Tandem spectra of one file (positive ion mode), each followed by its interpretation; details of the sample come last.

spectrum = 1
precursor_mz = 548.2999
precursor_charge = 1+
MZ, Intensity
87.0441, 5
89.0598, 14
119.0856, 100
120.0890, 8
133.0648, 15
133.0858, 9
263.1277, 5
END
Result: Ion formula probably C33H42NO6+. Confidence 0.64. Observed at 9.4 min.
Assigned peaks: 87.0441: C4H7O2+; 119.0856: C9H11+; 133.0648: C9H9O+; 263.1277: C15H19O4+

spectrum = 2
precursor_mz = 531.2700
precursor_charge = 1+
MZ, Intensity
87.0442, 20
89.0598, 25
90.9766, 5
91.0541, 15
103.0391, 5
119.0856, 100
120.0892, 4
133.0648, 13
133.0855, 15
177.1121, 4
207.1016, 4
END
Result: Candidate ion formulas, none certain: C26H44O9P+ 0.15. Observed at 9.4 min.

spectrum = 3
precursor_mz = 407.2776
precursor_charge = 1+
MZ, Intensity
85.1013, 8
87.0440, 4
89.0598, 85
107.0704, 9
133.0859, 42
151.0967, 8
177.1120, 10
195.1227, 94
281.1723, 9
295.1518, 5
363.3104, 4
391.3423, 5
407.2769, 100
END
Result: Likely formula C22H40O5 ([M+Na]+, ion C22H40NaO5+). This ion alone may not settle the call. Confidence 0.78. Observed at 9.4 min.
Assigned peaks: 85.1013: C6H13+; 87.0440: C4H7O2+; 107.0704: C4H11O3+; 151.0967: C6H15O4+; 195.1227: C8H19O5+; 281.1723: C14H26NaO4+; 295.1518: C14H24NaO5+; 407.2769: precursor

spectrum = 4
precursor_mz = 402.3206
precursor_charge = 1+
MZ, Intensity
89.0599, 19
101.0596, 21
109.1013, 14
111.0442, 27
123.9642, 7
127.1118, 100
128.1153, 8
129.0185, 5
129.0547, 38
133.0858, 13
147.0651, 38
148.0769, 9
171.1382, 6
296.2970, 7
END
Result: Likely formula C22H40O5 ([M+NH4]+, ion C22H44NO5+). Confidence 0.81. Observed at 9.5 min.
Assigned peaks: 101.0596: C5H9O2+; 109.1013: C8H13+; 111.0442: C6H7O2+; 127.1118: C8H15O+; 129.0185: C5H5O4+; 129.0547: C6H9O3+; 147.0651: C6H11O4+; 171.1382: C10H19O2+

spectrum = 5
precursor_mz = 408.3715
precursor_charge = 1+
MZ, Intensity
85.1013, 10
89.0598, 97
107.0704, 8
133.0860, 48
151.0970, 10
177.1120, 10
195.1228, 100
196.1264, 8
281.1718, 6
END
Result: Tentatively 2-[2-[2-(2-tetradecoxyethoxy)ethoxy]ethoxy]ethanol, CCCCCCCCCCCCCCOCCOCCOCCOCCO or a related isomer (C22H46O5, [M+NH4]+). Likely class: Organooxygen compounds. Confidence 0.51. Observed at 9.5 min.
Assigned peaks: 85.1013: C6H13+; 107.0704: C4H11O3+; 151.0970: C6H15O4+; 195.1228: C8H19O5+
Chance of each structure for C22H46O5 [M+NH4]+: 45% 2-[2-[2-(2-tetradecoxyethoxy)ethoxy]ethoxy]ethanol, CCCCCCCCCCCCCCOCCOCCOCCOCCO; 55% something else

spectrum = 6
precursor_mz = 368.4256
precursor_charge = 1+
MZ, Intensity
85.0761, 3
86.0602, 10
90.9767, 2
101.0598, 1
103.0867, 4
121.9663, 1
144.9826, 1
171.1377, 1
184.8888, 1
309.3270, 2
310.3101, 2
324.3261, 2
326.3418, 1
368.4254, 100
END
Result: Ion formula probably C25H54N+. Observed at 9.5 min.

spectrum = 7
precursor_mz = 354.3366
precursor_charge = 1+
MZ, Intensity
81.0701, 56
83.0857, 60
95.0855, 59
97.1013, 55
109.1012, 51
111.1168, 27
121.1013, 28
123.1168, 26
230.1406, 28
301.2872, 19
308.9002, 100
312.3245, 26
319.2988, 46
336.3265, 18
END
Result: Likely formula C22H43NO2 ([M+H]+, ion C22H44NO2+). Confidence 0.82. Observed at 9.5 min.
Assigned peaks: 81.0701: C6H9+; 83.0857: C6H11+; 95.0855: C7H11+; 97.1013: C7H13+; 109.1012: C8H13+; 111.1168: C8H15+; 121.1013: C9H13+; 123.1168: C9H15+; 301.2872: C22H37+; 312.3245: C20H42NO+; 319.2988: C22H39O+; 336.3265: C22H42NO+

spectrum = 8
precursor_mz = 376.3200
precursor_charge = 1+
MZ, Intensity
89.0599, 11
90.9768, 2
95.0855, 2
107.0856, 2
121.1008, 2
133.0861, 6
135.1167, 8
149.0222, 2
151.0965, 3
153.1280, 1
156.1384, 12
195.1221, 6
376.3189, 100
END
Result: Likely formula C22H43NO2 ([M+Na]+, ion C22H43NNaO2+). This ion alone may not settle the call. Confidence 0.74. Observed at 9.5 min.
Assigned peaks: 95.0855: C7H11+; 107.0856: C8H11+; 121.1008: C9H13+; 135.1167: C10H15+; 153.1280: C10H17O+; 156.1384: C9H18NO+; 376.3189: precursor

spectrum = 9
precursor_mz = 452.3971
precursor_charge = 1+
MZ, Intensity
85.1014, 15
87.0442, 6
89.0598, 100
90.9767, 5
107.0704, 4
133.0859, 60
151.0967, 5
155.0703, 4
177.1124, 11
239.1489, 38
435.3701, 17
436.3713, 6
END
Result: Tentatively CCCCCCCCCCCCCCOCCOCCOCCOCCOCCO or a related isomer (C24H50O6, [M+NH4]+). Likely class: Organooxygen compounds. Confidence 0.52. Observed at 9.5 min.
Assigned peaks: 85.1014: C6H13+; 87.0442: C4H7O2+; 107.0704: C4H11O3+; 151.0967: C6H15O4+; 155.0703: C8H11O3+; 239.1489: C10H23O6+; 435.3701: C24H51O6+
Chance of each structure for C24H50O6 [M+NH4]+: 43% CCCCCCCCCCCCCCOCCOCCOCCOCCOCCO; 57% something else

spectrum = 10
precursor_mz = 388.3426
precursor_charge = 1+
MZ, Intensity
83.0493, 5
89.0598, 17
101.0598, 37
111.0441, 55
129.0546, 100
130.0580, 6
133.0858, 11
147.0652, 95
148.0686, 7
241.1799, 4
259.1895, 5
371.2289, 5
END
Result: [M+NH4]+ of C22H42O4, probably Di(2-ethylhexyl) adipate, CCCCC(CC)COC(=O)CCCCC(=O)OCC(CC)CCCC. Likely class: Fatty Acyls. This scan alone may not settle the call. Confidence 0.83. Observed at 9.5 min.
Assigned peaks: 83.0493: C5H7O+; 101.0598: C5H9O2+; 111.0441: C6H7O2+; 129.0546: C6H9O3+; 147.0652: C6H11O4+; 259.1895: C14H27O4+ from *OC(=O)CCCCC(=O)OCC(CC)CCCC
Chance of each structure for C22H42O4 [M+NH4]+: 83% Di(2-ethylhexyl) adipate, CCCCC(CC)COC(=O)CCCCC(=O)OCC(CC)CCCC; 17% something else

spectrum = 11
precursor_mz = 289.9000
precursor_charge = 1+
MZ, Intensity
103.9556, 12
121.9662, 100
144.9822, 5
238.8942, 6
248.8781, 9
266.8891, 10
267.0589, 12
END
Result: Reads as inorganic or metal-containing ion. Confidence 0.80. Observed at 9.5 min.

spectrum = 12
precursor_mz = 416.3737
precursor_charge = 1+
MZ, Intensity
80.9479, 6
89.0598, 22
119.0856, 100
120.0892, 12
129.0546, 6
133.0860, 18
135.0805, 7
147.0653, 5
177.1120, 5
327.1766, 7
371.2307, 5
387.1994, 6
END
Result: Unknown. Observed at 9.5 min.

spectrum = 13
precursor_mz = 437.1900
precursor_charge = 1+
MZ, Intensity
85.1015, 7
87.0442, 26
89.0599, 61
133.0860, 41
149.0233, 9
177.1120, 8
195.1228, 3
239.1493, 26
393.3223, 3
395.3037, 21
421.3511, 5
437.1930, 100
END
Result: Unknown. Observed at 9.5 min.

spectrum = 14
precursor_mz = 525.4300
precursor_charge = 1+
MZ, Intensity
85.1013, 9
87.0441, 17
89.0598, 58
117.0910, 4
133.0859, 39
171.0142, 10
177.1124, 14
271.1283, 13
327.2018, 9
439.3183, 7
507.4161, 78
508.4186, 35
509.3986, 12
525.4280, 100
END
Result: Not annotated. Observed at 9.6 min.

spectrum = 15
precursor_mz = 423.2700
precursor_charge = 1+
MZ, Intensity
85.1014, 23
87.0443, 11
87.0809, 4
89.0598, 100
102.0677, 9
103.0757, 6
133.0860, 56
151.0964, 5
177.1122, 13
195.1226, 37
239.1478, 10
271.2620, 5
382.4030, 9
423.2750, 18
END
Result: Candidate ion formulas, none certain: C19H39N2O8+ 0.17. Observed at 9.6 min.

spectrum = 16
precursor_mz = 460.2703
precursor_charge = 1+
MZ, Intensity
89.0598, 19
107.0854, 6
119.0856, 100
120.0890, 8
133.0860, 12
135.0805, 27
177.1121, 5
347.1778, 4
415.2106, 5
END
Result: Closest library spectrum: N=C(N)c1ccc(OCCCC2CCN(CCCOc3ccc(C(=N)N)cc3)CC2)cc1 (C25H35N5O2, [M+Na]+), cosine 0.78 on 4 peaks; too weak to name it. Observed at 9.6 min.

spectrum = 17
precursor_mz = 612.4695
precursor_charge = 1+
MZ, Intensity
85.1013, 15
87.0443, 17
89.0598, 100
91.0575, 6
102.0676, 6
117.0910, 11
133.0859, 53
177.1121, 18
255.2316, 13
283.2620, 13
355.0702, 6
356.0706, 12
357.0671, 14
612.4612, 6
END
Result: Ion formula probably C31H66NO10+. Confidence 0.51. Observed at 9.6 min.
Assigned peaks: 85.1013: C6H13+; 87.0443: C4H7O2+; 89.0598: C4H9O2+; 117.0910: C6H13O2+; 133.0859: C6H13O3+; 177.1121: C8H17O4+; 255.2316: C16H31O2+; 283.2620: C18H35O2+; 612.4612: precursor

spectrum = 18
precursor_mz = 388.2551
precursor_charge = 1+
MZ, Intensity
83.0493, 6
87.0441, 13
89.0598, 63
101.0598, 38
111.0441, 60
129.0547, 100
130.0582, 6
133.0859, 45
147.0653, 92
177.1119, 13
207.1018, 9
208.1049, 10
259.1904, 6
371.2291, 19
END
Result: Likely magnesium adduct ion: MgC18H38NO6+. Confidence 0.58. Observed at 9.6 min.

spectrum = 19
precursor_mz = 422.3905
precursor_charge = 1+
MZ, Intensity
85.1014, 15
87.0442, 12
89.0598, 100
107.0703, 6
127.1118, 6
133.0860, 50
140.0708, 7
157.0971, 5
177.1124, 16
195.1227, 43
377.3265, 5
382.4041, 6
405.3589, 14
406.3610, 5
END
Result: Not annotated. Observed at 9.6 min.

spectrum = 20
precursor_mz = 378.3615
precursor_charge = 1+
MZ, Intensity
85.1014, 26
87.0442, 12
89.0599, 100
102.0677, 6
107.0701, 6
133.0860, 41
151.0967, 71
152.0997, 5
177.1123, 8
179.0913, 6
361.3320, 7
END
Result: Unassigned. Observed at 9.6 min.

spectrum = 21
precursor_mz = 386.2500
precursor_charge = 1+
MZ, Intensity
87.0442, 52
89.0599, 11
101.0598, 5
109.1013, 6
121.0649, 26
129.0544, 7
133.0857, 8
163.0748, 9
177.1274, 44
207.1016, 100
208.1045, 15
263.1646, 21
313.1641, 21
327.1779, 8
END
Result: No confident match or formula. Observed at 9.7 min.

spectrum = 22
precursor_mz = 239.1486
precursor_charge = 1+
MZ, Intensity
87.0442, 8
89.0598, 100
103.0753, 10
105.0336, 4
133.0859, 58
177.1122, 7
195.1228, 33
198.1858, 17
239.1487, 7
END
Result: [M+H]+ of C10H22O6, probably pentaethylene glycol, OCCOCCOCCOCCOCCO. Likely class: Organooxygen compounds. Confidence 0.76. Observed at 9.7 min.
Assigned peaks: 87.0442: C4H7O2+; 89.0598: C4H9O2+ from *CCOCCO; 103.0753: C5H11O2+; 105.0336: C7H5O+; 133.0859: C6H13O3+ from *CCOCCOCCO; 177.1122: C8H17O4+ from *CCOCCOCCOCCO; 195.1228: C8H19O5+; 239.1487: precursor
Chance of each structure for C10H22O6 [M+H]+: 76% pentaethylene glycol, OCCOCCOCCOCCOCCO; 24% something else

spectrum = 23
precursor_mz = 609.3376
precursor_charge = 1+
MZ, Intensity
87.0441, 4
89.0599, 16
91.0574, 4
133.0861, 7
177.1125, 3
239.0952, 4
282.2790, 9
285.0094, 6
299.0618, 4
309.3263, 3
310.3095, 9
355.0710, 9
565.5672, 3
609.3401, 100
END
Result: Composition C34H50NaO8+; not identified further. This ion alone may not settle the call. Observed at 9.7 min.

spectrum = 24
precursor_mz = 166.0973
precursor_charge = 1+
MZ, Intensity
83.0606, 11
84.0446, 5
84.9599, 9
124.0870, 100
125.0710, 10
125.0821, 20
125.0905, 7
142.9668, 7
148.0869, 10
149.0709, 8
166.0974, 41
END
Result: Likely formula C8H11N3O ([M+H]+, ion C8H12N3O+). Confidence 0.87. Observed at 9.7 min.
Assigned peaks: 83.0606: C4H7N2+; 84.0446: C4H6NO+; 124.0870: C6H10N3+; 125.0710: C6H9N2O+; 148.0869: C8H10N3+; 149.0709: C8H9N2O+; 166.0974: precursor
Chance of each structure for C8H11N3O [M+H]+: 9% N-(2,5-dimethylpyrimidin-4-yl)acetamide, CC(=O)Nc1nc(C)ncc1C (in silico); 4% CC(=O)Nc1cnc(C)nc1C (in silico); 4% CC(=O)Nc1nc(C)cnc1C (in silico); 83% something else

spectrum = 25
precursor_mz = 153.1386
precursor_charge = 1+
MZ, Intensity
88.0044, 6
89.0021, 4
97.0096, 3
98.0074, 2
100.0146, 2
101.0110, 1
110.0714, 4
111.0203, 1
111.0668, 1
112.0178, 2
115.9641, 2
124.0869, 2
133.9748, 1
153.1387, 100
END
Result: Ion formula probably C9H17N2+. This ion alone may not settle the call. Observed at 9.7 min.

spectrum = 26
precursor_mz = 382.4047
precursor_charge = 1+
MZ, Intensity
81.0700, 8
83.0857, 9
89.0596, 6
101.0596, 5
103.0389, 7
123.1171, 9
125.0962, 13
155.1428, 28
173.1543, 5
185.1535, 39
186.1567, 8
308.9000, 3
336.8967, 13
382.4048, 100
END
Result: Ion formula probably C25H52NO+. Observed at 9.7 min.

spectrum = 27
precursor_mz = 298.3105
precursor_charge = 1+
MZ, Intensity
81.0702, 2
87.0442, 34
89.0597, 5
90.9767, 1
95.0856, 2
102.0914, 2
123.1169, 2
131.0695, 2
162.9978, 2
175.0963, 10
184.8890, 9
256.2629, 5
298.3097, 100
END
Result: Ion formula probably C19H40NO+. Observed at 9.8 min.

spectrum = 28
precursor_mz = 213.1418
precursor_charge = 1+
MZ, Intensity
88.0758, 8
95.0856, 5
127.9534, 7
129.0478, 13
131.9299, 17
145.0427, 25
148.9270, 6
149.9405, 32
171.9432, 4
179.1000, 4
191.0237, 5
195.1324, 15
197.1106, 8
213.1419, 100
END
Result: Neutral losses: H2O to 195.1324. Observed at 9.8 min.

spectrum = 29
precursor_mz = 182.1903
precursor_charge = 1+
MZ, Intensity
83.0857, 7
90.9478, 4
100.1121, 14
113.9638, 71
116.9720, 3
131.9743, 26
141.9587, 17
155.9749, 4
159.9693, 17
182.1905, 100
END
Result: Composition C12H24N+; not identified further. Much of the strong signal is not assigned to this ion. Observed at 9.8 min.

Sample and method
Instrument: Q Exactive
Run type: blank
Dataset: ONR RatStudy
Accession: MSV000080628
